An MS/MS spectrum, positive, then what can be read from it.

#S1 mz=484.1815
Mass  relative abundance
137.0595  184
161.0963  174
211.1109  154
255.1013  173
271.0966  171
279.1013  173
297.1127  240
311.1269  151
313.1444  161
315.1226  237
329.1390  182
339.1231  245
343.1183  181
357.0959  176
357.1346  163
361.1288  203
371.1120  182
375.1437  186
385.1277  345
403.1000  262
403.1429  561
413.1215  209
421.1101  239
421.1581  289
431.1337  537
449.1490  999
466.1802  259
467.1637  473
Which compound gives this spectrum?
Best ion formula, uncertain: C22H30NO11+. (p = 0.84). RT 3.7 min.
Assigned peaks: 431.1337 C22H23O9+ | 421.1581 C17H27NO11+• | 385.1277 C21H21O7+ | 375.1437 C20H23O7+ | 371.1120 C20H19O7+ | 361.1288 C19H21O7+ | 357.0959 C19H17O7+ | 343.1183 C19H19O6+ | 339.1231 C20H19O5+ | 329.1390 C19H21O5+ | 315.1226 C18H19O5+ | 313.1444 C19H21O4+ | 311.1269 C19H19O4+ | 271.0966 C16H15O4+ | 255.1013 C16H15O3+ | 211.1109 C15H15O+ | 161.0963 C11H13O+ | 137.0595 C8H9O2+

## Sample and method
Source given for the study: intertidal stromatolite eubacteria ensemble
Acquired on: Q Exactive
Study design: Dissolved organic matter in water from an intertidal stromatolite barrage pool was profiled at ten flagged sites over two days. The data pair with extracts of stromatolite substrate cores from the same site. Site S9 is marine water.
Setting: stromatolite barrage pool
Extract: methanol (100%)
Material: pool water (dissolved organic matter)
Site: S4
Method: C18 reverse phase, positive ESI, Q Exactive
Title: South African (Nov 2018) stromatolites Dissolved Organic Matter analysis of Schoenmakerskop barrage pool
